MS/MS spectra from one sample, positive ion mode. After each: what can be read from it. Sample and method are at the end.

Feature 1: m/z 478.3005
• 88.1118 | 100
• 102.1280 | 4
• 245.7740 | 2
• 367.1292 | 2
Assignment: Small ions: 88.1118 C5H14N+. Ranked ion formulas (unconfirmed): C23H44NO9+ (score 0.44, explains 60%). Retention time: 1265 s. Collision energy 30.

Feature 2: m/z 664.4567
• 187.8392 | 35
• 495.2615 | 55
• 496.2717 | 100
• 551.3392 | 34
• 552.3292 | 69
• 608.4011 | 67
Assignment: Composition C42H64O4P+; not identified further. The selected precursor is its M+1 isotope peak. Retention time: 1265 s. Collision energy 30.

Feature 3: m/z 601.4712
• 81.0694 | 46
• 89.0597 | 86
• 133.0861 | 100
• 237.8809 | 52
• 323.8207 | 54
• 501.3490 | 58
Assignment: Tentatively Polidocanol, CCCCCCCCCCCCOCCOCCOCCOCCOCCOCCOCCOCCOCCO or a related isomer (C30H62O10, [M+NH4]+). The selected precursor is its M+1 isotope peak. (p = 0.52). Retention time: 1267 s. Collision energy 30.

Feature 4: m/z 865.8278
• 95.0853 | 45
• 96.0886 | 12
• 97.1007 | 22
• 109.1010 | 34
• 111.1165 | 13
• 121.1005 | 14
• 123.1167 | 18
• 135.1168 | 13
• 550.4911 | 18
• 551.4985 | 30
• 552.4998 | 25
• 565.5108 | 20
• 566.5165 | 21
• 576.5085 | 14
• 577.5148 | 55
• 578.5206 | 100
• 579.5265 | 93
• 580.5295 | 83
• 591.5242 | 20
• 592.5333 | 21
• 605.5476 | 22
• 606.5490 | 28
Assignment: Small ions: 135.1168 C10H15+, 123.1167 C9H15+, 121.1005 C9H13+, 111.1165 C8H15+, 109.1010 C8H13+, 97.1007 C7H13+, 95.0853 C7H11+. Retention time: 1268 s. Collision energy 30.

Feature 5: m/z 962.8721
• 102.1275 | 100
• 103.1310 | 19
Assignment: Best ion formula, uncertain: C60H116NO7+. Another ion of the same compound would help confirm this. (p = 0.62). Retention time: 1270 s. Collision energy 30.
Peak assignments: 102.1275: C6H16N+

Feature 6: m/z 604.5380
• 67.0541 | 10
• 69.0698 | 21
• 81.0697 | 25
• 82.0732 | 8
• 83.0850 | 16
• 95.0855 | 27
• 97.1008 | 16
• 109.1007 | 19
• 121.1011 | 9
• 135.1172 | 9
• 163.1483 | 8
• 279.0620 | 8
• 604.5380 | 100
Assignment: Best ion formula, uncertain: C39H71O4+. Retention time: 1270 s. Collision energy 30.

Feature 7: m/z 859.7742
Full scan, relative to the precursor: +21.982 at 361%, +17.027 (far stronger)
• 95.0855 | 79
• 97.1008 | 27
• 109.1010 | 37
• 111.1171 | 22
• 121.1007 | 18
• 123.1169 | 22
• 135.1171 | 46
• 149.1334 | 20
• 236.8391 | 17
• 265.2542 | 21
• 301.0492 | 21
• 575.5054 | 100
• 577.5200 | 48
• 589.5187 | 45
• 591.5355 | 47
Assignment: Small ions: 123.1169 C9H15+, 121.1007 C9H13+, 111.1171 C8H15+, 109.1010 C8H13+, 97.1008 C7H13+, 95.0855 C7H11+. Retention time: 1271 s. Collision energy 30.

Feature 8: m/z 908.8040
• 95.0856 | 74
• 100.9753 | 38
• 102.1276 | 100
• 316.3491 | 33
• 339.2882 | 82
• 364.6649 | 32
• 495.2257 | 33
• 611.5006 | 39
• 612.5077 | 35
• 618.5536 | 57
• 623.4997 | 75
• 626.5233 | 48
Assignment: Best ion formula, uncertain: C59H106NO5+. Another ion of the same compound would help confirm this. The spectrum may be mixed. Retention time: 1272 s. Collision energy 30.

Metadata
Mass spectrometer: Thermo Orbitrap ID-X Tribrid
This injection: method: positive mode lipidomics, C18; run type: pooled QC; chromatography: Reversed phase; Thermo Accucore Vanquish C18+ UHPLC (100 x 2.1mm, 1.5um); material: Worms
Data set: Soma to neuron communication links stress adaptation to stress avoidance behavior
